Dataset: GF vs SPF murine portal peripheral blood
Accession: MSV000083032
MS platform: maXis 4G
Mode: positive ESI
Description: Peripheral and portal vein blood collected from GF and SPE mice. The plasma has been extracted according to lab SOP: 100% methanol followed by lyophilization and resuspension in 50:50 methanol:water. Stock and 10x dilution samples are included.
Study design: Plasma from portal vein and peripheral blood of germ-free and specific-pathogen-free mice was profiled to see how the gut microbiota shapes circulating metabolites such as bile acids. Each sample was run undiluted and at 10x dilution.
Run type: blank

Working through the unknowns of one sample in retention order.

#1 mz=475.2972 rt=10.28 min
picco 138.050: 55, picco 152.061: 100, picco 192.969: 57, picco 195.032: 49, picco 233.034: 60, picco 251.048: 988 = C12H12O4P+, picco 252.053: 179, picco 285.007: 55, picco 307.113: 335 = C16H20O4P+, picco 308.114: 250, picco 312.926: 60, picco 331.229: 78, picco 341.147: 58, picco 352.198: 50, picco 363.174: 999 = C20H28O4P+, picco 364.172: 131, picco 409.741: 55, picco 411.260: 53, picco 419.137: 61, picco 419.234: 655, picco 420.285: 55, picco 424.172: 61, picco 433.292: 53, picco 437.244: 97, picco 448.240: 52, picco 456.276: 74, picco 460.106: 52, picco 475.299: 520 = precursor
Best ion formula, uncertain: C28H44O4P+. A better scan would help confirm this.
Candidates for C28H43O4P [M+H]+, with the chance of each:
  CC(C)(C)CC(C)(C)c1ccc(OP(=O)(O)Oc2ccc(C(C)(C)CC(C)(C)C)cc2)cc1 (11%)
  bis(2,4-ditert-butylphenyl) hydrogen phosphate, CC(C)(C)c1ccc(OP(=O)(O)Oc2ccc(C(C)(C)C)cc2C(C)(C)C)c(C(C)(C)C)c1 (4%)
  2-hexyldecyl diphenyl phosphate, CCCCCCCCC(CCCCCC)COP(=O)(Oc1ccccc1)Oc1ccccc1 (4%)
  none of these (81%)

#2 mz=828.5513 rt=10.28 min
picco 86.097: 81 = C5H12N+, picco 105.070: 71 = C8H9+, picco 125.000: 132 = C2H6O4P+, picco 146.981: 63, picco 162.949: 59, picco 184.074: 999 = C5H15NO4P+, picco 185.077: 43, picco 240.033: 41, picco 337.266: 43, picco 489.235: 40, picco 645.487: 66, picco 646.501: 64, picco 805.590: 55, picco 825.616: 56, picco 828.547: 253
C48H79NO8P+; most likely C48H78NO8P as [M+H]+. No structure assigned. Class: Glycerophospholipids.

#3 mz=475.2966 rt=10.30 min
picco 85.067: 43, picco 111.115: 51, picco 147.118: 87 = C11H15+, picco 175.018: 72, picco 177.055: 45, picco 183.100: 45, picco 203.172: 48, picco 215.020: 55, picco 235.029: 45, picco 250.979: 56, picco 251.047: 775 = C12H12O4P+, picco 252.050: 113, picco 307.109: 485, picco 308.109: 102, picco 319.203: 98, picco 341.184: 55, picco 341.298: 65, picco 345.219: 55, picco 363.174: 999 = C20H28O4P+, picco 364.180: 142, picco 410.252: 52, picco 419.235: 615 = C24H36O4P+, picco 420.230: 138, picco 437.248: 47, picco 442.182: 47, picco 445.280: 54, picco 464.699: 45, picco 475.303: 212 = precursor
C28H44O4P+; most likely C28H43O4P as [M+H]+. No structure assigned.
Candidates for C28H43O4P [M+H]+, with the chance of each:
  bis(2,4-ditert-butylphenyl) hydrogen phosphate, CC(C)(C)c1ccc(OP(=O)(O)Oc2ccc(C(C)(C)C)cc2C(C)(C)C)c(C(C)(C)C)c1 (30%)
  bis(2,6-ditert-butylphenyl) hydrogen phosphate, CC(C)(C)c1cccc(C(C)(C)C)c1OP(=O)(O)Oc1c(C(C)(C)C)cccc1C(C)(C)C (7%)
  CC(C)(C)CC(C)(C)c1ccc(OP(=O)(O)Oc2ccc(C(C)(C)CC(C)(C)C)cc2)cc1 (4%)
  bis(3,5-ditert-butylphenyl) hydrogen phosphate, CC(C)(C)c1cc(OP(=O)(O)Oc2cc(C(C)(C)C)cc(C(C)(C)C)c2)cc(C(C)(C)C)c1 (3%)
  none of these (56%)

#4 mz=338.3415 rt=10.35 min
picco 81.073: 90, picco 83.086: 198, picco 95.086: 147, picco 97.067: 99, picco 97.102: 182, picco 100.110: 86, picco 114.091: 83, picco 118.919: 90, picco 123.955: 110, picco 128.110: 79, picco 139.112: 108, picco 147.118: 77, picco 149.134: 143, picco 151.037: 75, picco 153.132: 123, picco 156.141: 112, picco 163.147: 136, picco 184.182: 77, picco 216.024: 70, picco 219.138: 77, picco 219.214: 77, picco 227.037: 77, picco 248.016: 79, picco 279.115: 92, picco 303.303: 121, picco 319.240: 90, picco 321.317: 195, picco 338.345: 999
Tentatively the lipid FA 22:1 amide (C22H43NO, [M+H]+).

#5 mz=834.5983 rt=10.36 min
picco 86.097: 130 = C5H12N+, picco 95.092: 47, picco 124.999: 102, picco 146.980: 105, picco 184.075: 999 = C5H15NO4P+, picco 185.077: 80, picco 575.504: 41 = C37H67O4+, picco 577.512: 155, picco 578.522: 105, picco 652.601: 50, picco 675.982: 44, picco 831.505: 50, picco 831.572: 65, picco 832.496: 40, picco 832.576: 124
Likely the lipid PC 40:6 (C48H84NO8P, [M+H]+).

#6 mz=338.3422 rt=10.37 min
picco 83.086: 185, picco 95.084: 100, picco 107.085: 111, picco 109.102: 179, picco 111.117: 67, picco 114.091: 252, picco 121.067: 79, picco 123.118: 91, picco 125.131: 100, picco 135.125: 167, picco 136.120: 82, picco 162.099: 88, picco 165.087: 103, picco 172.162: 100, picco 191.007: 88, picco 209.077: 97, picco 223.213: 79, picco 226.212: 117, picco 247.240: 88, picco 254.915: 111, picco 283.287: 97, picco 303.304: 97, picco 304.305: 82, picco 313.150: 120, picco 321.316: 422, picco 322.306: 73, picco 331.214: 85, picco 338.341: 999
Unknown.

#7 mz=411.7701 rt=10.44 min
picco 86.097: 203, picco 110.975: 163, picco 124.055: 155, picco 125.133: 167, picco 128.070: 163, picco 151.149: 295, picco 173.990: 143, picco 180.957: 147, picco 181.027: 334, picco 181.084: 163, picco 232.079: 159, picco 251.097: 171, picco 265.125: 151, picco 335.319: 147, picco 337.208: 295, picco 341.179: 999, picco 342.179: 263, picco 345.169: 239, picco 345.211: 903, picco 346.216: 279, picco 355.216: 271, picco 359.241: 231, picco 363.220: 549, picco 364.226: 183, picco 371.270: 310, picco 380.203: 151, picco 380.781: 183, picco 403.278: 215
No confident match or formula.

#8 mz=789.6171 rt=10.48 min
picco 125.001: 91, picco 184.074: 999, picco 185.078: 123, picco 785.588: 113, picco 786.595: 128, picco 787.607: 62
Tentatively the lipid PC 36:1 (C44H86NO8P, [M+H]+). The selected precursor is its M+1 isotope peak.

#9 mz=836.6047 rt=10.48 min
picco 86.098: 80, picco 125.002: 102, picco 146.982: 45, picco 184.074: 999 = C5H15NO4P+, picco 185.079: 56, picco 313.274: 44, picco 577.524: 173 = C37H69O4+, picco 578.517: 70 = C36H68NO4+, picco 834.601: 165, picco 836.600: 200 = precursor
Tentatively the lipid PC 36:1;O3 (C44H86NO11P, [M+H]+). A better scan would help confirm this.

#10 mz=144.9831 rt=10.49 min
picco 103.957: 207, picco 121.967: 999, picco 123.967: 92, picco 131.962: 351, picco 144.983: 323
Likely inorganic or metal-containing ion.

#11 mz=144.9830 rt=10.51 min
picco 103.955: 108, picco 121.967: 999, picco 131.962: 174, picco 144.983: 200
Likely inorganic or metal-containing ion. A better scan would help confirm this.

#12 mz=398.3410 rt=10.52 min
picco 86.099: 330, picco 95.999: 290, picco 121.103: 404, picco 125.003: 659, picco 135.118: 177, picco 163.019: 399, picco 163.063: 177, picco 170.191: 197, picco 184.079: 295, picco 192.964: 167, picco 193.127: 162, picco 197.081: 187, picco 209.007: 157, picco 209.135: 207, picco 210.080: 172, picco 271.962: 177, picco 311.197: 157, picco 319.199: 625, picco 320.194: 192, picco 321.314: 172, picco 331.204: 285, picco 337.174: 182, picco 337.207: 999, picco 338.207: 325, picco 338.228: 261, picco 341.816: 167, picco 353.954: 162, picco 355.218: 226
No confident match or formula.

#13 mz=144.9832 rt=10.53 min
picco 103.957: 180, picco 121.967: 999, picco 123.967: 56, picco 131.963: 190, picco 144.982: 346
Likely inorganic or metal-containing ion.

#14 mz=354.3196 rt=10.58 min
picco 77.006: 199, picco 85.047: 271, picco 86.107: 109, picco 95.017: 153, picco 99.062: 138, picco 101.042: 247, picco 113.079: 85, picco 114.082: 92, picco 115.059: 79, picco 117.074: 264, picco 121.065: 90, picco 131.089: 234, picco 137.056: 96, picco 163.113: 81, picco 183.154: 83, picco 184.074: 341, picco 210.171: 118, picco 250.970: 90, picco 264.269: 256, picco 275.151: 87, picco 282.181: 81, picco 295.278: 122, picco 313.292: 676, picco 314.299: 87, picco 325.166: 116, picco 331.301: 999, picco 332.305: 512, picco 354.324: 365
No annotation.

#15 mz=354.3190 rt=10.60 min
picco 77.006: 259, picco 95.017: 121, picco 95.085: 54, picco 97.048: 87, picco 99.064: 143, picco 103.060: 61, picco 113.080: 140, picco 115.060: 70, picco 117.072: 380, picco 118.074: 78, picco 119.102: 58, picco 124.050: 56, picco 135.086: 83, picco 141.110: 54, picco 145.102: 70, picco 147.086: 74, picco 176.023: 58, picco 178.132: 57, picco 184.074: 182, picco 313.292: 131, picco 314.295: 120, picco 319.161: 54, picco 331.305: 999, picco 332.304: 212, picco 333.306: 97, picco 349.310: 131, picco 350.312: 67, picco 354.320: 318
No confident match or formula.

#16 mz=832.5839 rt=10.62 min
picco 125.000: 109 = C2H6O4P+, picco 184.074: 999 = C5H15NO4P+, picco 185.076: 52, picco 650.526: 40, picco 652.599: 45, picco 830.580: 85, picco 832.577: 121
C48H83NO8P+; most likely C48H82NO8P as [M+H]+. No structure assigned. A better scan would help confirm this.

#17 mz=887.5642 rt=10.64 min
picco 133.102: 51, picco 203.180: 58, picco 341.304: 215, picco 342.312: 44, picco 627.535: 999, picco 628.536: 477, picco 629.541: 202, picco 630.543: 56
Best ion formula, uncertain: C47H84O13P+. A better scan would help confirm this.

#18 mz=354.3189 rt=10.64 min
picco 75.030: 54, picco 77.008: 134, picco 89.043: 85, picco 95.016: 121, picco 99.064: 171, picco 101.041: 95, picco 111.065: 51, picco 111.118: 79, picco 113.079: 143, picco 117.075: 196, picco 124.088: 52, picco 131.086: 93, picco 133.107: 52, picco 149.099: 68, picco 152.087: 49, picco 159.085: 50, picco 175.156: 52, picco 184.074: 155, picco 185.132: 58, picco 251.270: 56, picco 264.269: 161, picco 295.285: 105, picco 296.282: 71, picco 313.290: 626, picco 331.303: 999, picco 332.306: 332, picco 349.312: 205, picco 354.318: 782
No annotation.

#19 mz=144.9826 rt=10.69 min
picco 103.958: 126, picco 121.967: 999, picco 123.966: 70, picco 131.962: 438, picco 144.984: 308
Likely inorganic or metal-containing ion.
